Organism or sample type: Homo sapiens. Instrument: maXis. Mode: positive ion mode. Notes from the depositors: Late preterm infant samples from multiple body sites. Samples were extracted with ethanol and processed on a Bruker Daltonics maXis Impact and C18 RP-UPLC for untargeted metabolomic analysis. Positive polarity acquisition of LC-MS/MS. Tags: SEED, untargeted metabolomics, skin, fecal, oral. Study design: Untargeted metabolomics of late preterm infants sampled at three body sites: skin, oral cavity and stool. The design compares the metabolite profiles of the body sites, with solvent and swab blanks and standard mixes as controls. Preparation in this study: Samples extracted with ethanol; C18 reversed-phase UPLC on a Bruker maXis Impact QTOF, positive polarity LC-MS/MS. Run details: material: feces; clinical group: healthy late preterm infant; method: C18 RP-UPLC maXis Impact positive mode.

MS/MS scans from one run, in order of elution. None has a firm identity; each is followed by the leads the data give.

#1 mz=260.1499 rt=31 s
87.033 -> I=2512
88.040 -> I=1875 C3H6NO2+
128.107 -> I=2717 C7H14NO+
140.106 -> I=1981
145.074 -> I=7587
156.103 -> I=3444 C8H14NO2+
196.132 -> I=2120
208.099 -> I=1318 C11H14NO3+ (CH8O2 lost)
214.143 -> I=9999
242.139 -> I=3254 C12H20NO4+ (H2O lost)
What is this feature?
Ion formula C12H22NO5+; adduct and structure open. A better scan would help confirm this. Confidence 0.98.

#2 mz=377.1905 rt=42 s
86.098 -> I=2095 C5H12N+
148.062 -> I=1645 C5H10NO4+
149.060 -> I=2047 C9H9O2+
150.091 -> I=2104 C9H12NO+
198.112 -> I=4016
201.124 -> I=6825 C9H17N2O3+
216.123 -> I=9999
217.129 -> I=1506
293.152 -> I=3994 C15H21N2O4+ (CH8O4 lost)
341.172 -> I=4074 C16H25N2O6+ (2 H2O lost)
Identity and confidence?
Likely formula C16H28N2O8 ([M+H]+, ion C16H29N2O8+). Confidence 0.94.
Chance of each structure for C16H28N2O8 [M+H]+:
CC(C)C(NCC(=O)C(O)C(O)C(O)CO)C(=O)N1CCCC1C(=O)O (in silico) (14%)
other (86%)

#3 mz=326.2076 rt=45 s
70.067 -> I=2502 C4H8N+
98.060 -> I=966 C5H8NO+
105.035 -> I=872 C7H5O+
116.071 -> I=3281 C5H10NO2+
121.069 -> I=872
183.114 -> I=944 C9H15N2O2+
183.153 -> I=995
213.124 -> I=9999 C10H17N2O3+
214.125 -> I=1053
264.127 -> I=973
Identity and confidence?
Tentatively Ile-Pro-Pro, CCC(C)C(N)C(=O)N1CCCC1C(=O)N1CCCC1C(=O)O or a related isomer (C16H27N3O4, [M+H]+). Likely class: Polypeptides. Confidence 0.51.
Chance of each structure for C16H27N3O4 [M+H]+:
Ile-Pro-Pro, CCC(C)C(N)C(=O)N1CCCC1C(=O)N1CCCC1C(=O)O (34%)
Leu-Pro-Pro, CC(C)CC(N)C(=O)N1CCCC1C(=O)N1CCCC1C(=O)O (30%)
other (36%)

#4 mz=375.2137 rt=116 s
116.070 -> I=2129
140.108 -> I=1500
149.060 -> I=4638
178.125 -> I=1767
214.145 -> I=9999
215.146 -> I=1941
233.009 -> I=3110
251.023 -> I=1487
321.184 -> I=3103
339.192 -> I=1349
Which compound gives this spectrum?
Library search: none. Formula: undetermined. Neutral losses: 2 H2O to 339.192, 3 H2O to 321.184. Fragments with one fitting formula: 116.070 C5H10NO2+.

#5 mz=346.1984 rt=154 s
105.036 -> I=4663
106.038 -> I=2568
125.062 -> I=2424
142.086 -> I=6523
153.056 -> I=3503 C8H9O3+
163.080 -> I=2820
164.076 -> I=2832
185.083 -> I=7221 C9H13O4+
186.150 -> I=9511 C10H20NO2+
187.108 -> I=9999 C8H15N2O3+
What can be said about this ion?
Likely formula C15H27N3O6 ([M+H]+, ion C15H28N3O6+). A better scan would help confirm this. Confidence 0.84.
Chance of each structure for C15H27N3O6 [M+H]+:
Asp-Val-Leu, CC(C)CC(NC(=O)C(NC(=O)C(N)CC(=O)O)C(C)C)C(=O)O (14%)
Asp-Val-Ile, CCC(C)C(NC(=O)C(NC(=O)C(N)CC(=O)O)C(C)C)C(=O)O (7%)
other (79%)

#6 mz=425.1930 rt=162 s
116.071 -> I=1878 C5H10NO2+
120.081 -> I=2226 C8H10N+
150.078 -> I=4819
198.092 -> I=2221 C13H12NO+
246.114 -> I=2446 C14H16NO3+
264.124 -> I=9999 C14H18NO4+
286.216 -> I=1922
341.151 -> I=6259 C19H21N2O4+ (CH8O4 lost)
384.184 -> I=3698
389.173 -> I=5805 C20H25N2O6+ (2 H2O lost)
Identity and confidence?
Tentative composition C20H29N2O8+. Confidence 0.68.
Chance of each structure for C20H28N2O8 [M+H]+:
O=C(CNC(Cc1ccccc1)C(=O)N1CCCC1C(=O)O)C(O)C(O)C(O)CO (in silico) (17%)
other (83%)

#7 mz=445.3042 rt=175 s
86.097 -> I=4948 C5H12N+
175.077 -> I=1433 C11H11O2+
193.086 -> I=3276 C11H13O3+
199.181 -> I=7782 C11H23N2O+
217.124 -> I=1229 C14H17O2+
219.135 -> I=1933 C9H19N2O4+
227.177 -> I=3847 C12H23N2O2+
247.133 -> I=1732
265.145 -> I=9999
266.146 -> I=1384
Which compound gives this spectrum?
Likely formula C21H40N4O6 ([M+H]+, ion C21H41N4O6+). Confidence 0.96.

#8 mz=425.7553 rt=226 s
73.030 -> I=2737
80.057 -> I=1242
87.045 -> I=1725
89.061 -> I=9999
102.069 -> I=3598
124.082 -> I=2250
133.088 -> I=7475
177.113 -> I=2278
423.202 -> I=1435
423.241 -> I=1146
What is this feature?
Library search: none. Formula: undetermined. Fragments with one fitting formula: 89.061 C4H9O2+, 87.045 C4H7O2+.

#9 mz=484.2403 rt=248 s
133.087 -> I=406
340.266 -> I=9999 C23H34NO+
341.270 -> I=2544
358.277 -> I=3066 C23H36NO2+
359.280 -> I=954
386.272 -> I=815 C24H36NO3+ (H2O4S lost)
438.235 -> I=5371 C23H36NO5S+ (CH2O2 lost)
439.239 -> I=1294
440.232 -> I=442
484.241 -> I=1611 C24H38NO7S+ precursor
What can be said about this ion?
Tentative composition C24H38NO7S+. Confidence 0.67.

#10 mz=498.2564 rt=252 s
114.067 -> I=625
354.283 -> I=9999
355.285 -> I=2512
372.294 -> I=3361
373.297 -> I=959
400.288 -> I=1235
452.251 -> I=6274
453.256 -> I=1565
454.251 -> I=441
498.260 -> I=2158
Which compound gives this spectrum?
Tentative composition C21H40NO12+. This spectrum alone may not be enough to confirm it.

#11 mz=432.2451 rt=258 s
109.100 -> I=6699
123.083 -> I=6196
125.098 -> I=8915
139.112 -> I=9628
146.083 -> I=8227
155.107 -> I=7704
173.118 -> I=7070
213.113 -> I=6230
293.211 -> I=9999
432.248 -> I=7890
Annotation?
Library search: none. Formula: undetermined. Fragments with one fitting formula: 146.083 C6H12NO3+.

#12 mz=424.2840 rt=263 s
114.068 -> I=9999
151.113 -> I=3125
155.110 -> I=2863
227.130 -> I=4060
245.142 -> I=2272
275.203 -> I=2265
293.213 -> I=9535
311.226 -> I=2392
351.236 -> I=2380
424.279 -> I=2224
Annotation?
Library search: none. Tentative formulas, best first: C20H43NO6P+ (78% of fragment height). Fragments with one fitting formula: 151.113 C10H15O+.

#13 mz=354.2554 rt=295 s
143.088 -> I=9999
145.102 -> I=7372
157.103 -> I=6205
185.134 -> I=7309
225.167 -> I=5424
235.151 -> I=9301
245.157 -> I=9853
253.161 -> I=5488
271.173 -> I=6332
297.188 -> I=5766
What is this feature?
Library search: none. Formula: undetermined. Fragments with one fitting formula: 157.103 C12H13+, 145.102 C11H13+.

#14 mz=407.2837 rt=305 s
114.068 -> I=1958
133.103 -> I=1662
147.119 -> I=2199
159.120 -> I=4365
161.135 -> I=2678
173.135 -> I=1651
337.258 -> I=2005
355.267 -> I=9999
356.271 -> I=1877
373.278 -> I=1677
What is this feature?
Ion formula C24H39O5+; adduct and structure open. Much of the strong signal is not assigned to this ion.

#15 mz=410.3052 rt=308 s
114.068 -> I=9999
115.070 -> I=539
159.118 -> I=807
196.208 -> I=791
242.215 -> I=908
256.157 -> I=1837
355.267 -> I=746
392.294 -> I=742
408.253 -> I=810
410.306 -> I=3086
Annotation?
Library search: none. Tentative formulas, best first: C20H45NO5P+ (57% of fragment height). Fragments with one fitting formula: 159.118 C12H15+.

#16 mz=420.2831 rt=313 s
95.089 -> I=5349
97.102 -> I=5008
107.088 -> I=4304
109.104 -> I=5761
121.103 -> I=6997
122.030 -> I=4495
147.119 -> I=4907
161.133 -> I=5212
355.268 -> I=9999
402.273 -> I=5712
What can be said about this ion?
Tentative composition C21H42NO5S+. A better scan would help confirm this.

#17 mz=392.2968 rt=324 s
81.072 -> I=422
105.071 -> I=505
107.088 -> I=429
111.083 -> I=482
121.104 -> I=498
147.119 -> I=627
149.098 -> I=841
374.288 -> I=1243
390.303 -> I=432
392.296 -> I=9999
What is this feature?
Tentative composition C27H38NO+.

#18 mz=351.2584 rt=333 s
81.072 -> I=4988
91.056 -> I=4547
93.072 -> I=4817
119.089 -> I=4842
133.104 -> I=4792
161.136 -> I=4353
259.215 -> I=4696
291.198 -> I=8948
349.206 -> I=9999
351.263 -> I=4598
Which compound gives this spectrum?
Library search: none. Formula: undetermined.

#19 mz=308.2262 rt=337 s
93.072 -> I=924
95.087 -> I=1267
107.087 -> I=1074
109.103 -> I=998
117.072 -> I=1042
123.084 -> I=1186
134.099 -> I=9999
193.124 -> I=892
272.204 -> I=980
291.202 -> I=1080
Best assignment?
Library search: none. Formula: undetermined. Neutral losses: NH3 to 291.202. Fragments with one fitting formula: 109.103 C8H13+, 107.087 C8H11+, 95.087 C7H11+.

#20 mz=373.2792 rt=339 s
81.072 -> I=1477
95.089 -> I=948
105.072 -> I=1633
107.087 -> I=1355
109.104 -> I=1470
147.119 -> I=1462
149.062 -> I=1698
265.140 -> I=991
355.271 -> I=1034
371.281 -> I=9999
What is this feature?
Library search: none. Formula: undetermined. Neutral losses: H2O to 355.271. Fragments with one fitting formula: 147.119 C11H15+, 107.087 C8H11+.

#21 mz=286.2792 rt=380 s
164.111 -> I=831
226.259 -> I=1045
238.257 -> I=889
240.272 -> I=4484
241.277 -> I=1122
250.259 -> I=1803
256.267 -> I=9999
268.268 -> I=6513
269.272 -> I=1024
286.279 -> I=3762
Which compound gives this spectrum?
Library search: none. Formula: undetermined. Neutral losses: H2O to 268.268, 2 H2O to 250.259, C2H4O2 to 226.259.

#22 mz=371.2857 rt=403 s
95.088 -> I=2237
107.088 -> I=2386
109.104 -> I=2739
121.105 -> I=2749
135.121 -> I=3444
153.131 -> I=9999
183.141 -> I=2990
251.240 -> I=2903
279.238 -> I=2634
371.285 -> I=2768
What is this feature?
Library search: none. Formula: undetermined.

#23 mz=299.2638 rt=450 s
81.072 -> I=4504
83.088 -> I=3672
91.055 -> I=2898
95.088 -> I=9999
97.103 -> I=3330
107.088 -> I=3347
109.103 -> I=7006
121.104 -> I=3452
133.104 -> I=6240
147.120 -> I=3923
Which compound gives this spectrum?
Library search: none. Formula: undetermined. Fragments with one fitting formula: 91.055 C7H7+.

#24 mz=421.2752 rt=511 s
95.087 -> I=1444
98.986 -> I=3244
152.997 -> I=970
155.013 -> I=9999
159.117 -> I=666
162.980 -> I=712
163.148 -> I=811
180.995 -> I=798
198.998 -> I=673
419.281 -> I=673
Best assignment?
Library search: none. Formula: undetermined. Fragments with one fitting formula: 95.087 C7H11+.

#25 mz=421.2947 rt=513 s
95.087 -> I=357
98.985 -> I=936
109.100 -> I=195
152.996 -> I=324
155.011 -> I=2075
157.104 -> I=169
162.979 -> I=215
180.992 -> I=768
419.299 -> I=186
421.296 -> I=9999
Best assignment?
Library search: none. Tentative formulas, best first: C23H42NaO5+ (64% of fragment height). Fragments with one fitting formula: 95.087 C7H11+.

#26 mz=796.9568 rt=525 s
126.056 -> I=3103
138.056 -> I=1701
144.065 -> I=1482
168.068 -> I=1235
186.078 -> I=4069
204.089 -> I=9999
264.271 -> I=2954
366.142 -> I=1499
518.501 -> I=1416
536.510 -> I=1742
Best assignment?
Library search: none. Formula: undetermined. Fragments with one fitting formula: 168.068 C8H10NO3+, 138.056 C7H8NO2+.

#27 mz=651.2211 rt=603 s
293.210 -> I=374
337.106 -> I=9999 C18H18NaO5+
338.108 -> I=1677
339.290 -> I=338
411.364 -> I=929
509.461 -> I=893
510.462 -> I=431
647.476 -> I=359
648.489 -> I=767
649.499 -> I=1682
What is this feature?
Tentative composition C36H36NaO10+. Confidence 0.86.
